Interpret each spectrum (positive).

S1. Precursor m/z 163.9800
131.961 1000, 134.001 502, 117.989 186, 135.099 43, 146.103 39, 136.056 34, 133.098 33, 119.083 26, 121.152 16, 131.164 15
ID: Reads as inorganic or metal-containing ion. This scan alone may not settle the call. Retention 500 s.

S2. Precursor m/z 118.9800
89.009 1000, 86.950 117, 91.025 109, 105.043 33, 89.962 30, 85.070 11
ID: Reads as inorganic or metal-containing ion. This scan alone may not settle the call. Retention 660 s.

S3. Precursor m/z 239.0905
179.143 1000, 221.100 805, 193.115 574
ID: Ion formula probably C12H15O5+. This scan alone may not settle the call. Some main peaks are unassigned, so the spectrum may be mixed. Retention 613 s.

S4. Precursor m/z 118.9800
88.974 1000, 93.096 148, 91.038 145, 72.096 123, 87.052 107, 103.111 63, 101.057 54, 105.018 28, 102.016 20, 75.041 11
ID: Reads as inorganic or metal-containing ion. This scan alone may not settle the call. Retention 495 s.

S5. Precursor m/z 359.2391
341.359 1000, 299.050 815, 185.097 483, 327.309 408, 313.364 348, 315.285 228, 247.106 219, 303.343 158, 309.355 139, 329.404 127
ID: Reads as siloxane background ion. This scan alone may not settle the call. Retention 707 s.

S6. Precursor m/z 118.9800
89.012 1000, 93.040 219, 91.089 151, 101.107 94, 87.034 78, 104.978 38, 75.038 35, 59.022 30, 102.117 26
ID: Reads as inorganic or metal-containing ion. This scan alone may not settle the call. Retention 475 s.

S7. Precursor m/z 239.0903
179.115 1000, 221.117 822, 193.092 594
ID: Ion formula probably C12H15O5+. This scan alone may not settle the call. Some main peaks are unassigned, so the spectrum may be mixed. Retention 612 s.

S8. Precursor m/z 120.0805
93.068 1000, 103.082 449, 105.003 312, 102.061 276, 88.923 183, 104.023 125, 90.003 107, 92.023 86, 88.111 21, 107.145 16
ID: Ion formula probably C8H10N+. This scan alone may not settle the call. Some main peaks are unassigned, so the spectrum may be mixed. Retention 475 s.

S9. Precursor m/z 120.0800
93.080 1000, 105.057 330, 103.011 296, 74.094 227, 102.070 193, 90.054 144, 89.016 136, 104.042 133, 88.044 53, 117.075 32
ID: Ion formula probably C8H10N+. This scan alone may not settle the call. Some main peaks are unassigned, so the spectrum may be mixed. Retention 498 s.

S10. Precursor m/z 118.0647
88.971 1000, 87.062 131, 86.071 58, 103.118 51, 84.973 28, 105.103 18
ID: Ion formula probably C8H8N+. This scan alone may not settle the call. Some main peaks are unassigned, so the spectrum may be mixed. Retention 530 s.

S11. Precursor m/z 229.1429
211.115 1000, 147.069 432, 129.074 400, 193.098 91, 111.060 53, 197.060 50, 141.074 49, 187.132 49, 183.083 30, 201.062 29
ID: The ion is C12H21O4+. This scan alone may not settle the call. Some main peaks are unassigned, so the spectrum may be mixed. Retention 551 s.

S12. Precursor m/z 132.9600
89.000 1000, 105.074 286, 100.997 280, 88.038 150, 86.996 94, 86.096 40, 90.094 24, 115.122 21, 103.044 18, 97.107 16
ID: Reads as inorganic or metal-containing ion. This scan alone may not settle the call. Retention 598 s.

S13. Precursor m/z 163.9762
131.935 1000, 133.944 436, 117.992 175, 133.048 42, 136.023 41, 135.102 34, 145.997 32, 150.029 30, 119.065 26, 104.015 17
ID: Reads as inorganic or metal-containing ion. This scan alone may not settle the call. Retention 525 s.

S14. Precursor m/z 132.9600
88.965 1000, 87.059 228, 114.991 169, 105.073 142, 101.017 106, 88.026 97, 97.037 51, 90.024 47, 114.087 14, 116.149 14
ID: Reads as inorganic or metal-containing ion. This scan alone may not settle the call. Retention 442 s.

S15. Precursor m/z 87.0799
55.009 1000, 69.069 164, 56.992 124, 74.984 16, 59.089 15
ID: The ion is C5H11O+. This scan alone may not settle the call. Some main peaks are unassigned, so the spectrum may be mixed. Retention 720 s.

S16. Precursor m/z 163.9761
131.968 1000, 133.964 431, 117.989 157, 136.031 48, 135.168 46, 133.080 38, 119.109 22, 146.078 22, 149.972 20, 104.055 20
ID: Reads as inorganic or metal-containing ion. This scan alone may not settle the call. Retention 550 s.

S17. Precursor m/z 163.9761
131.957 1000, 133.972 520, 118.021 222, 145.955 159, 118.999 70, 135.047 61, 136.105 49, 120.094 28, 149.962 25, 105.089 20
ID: Likely iron adduct ion: FeC3H8O4+. This scan alone may not settle the call. Retention 444 s.

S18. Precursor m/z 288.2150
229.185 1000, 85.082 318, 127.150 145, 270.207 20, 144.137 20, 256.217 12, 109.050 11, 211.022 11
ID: Ion formula probably C15H30NO4+. This scan alone may not settle the call. Some main peaks are unassigned, so the spectrum may be mixed. Retention 630 s.

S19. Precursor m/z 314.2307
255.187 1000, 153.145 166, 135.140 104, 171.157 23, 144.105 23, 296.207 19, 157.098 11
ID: Ion formula probably C17H32NO4+. This scan alone may not settle the call. Some main peaks are unassigned, so the spectrum may be mixed. Retention 643 s.

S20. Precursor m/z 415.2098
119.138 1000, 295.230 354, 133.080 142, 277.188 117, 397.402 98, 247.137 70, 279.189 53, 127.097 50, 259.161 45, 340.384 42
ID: Ion formula probably C24H31O6+. This scan alone may not settle the call. Some main peaks are unassigned, so the spectrum may be mixed. Retention 688 s.

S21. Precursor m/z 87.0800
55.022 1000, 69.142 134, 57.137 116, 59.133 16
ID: Ion formula probably C5H11O+. This scan alone may not settle the call. Some main peaks are unassigned, so the spectrum may be mixed. Retention 721 s.

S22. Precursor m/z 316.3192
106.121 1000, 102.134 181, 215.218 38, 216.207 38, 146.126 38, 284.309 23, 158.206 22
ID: Ion formula probably C19H42NO2+. This scan alone may not settle the call. Some main peaks are unassigned, so the spectrum may be mixed. Retention 683 s.

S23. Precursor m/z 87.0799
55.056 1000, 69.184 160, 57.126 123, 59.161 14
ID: The ion is C5H11O+. This scan alone may not settle the call. Some main peaks are unassigned, so the spectrum may be mixed. Retention 722 s.

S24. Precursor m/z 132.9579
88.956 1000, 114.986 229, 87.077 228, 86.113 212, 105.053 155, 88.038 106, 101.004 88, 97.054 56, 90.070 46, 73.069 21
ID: Reads as inorganic or metal-containing ion. This scan alone may not settle the call. Retention 413 s.

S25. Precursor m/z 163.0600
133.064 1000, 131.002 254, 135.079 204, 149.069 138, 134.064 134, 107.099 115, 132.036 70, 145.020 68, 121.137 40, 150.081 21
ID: Ion formula probably C6H11O5+. This scan alone may not settle the call. Some main peaks are unassigned, so the spectrum may be mixed. Retention 638 s.

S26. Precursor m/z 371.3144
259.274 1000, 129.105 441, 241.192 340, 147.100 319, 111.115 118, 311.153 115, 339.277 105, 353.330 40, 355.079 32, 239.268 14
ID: Ion formula probably C22H43O4+. This scan alone may not settle the call. Some main peaks are unassigned, so the spectrum may be mixed. Retention 713 s.

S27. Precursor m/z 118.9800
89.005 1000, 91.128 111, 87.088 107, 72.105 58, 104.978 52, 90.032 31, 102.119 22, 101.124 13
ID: Reads as inorganic or metal-containing ion. This scan alone may not settle the call. Retention 548 s.

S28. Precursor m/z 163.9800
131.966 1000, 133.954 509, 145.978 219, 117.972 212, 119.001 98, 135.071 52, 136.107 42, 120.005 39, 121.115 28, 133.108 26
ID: Reads as inorganic or metal-containing ion. This scan alone may not settle the call. Retention 434 s.

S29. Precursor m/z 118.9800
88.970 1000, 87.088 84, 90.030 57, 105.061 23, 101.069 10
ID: Reads as inorganic or metal-containing ion. This scan alone may not settle the call. Retention 625 s.

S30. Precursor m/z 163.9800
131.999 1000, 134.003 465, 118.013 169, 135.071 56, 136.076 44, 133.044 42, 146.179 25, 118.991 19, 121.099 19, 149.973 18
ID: Reads as inorganic or metal-containing ion. This scan alone may not settle the call. Retention 559 s.

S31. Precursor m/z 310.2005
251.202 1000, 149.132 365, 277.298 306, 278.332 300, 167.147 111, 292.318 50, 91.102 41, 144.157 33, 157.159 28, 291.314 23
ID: The ion is C15H29NNaO4+. Another ion of the same compound would help confirm this. Some main peaks are unassigned, so the spectrum may be mixed. Retention 624 s.

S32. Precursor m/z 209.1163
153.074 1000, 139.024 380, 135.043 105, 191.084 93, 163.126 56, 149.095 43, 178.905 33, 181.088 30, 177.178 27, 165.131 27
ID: The ion is C12H17O3+. This scan alone may not settle the call. Some main peaks are unassigned, so the spectrum may be mixed. Retention 695 s.

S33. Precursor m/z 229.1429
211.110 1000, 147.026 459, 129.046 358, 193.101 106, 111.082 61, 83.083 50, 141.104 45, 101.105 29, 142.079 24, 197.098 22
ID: The ion is C12H21O4+. This scan alone may not settle the call. Some main peaks are unassigned, so the spectrum may be mixed. Retention 439 s.

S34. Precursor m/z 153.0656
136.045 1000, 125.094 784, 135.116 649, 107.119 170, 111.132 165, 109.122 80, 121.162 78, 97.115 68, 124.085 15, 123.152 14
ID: Ion formula probably C7H9N2O2+. Some main peaks are unassigned, so the spectrum may be mixed. Retention 463 s.

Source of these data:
Species: Homo sapiens
Instrument: LTQ Orbitrap Velos (Thermo Scientific)
Material: maternal plasma
Dataset: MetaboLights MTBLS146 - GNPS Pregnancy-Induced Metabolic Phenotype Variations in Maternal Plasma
Tags: Homo sapiens
MassIVE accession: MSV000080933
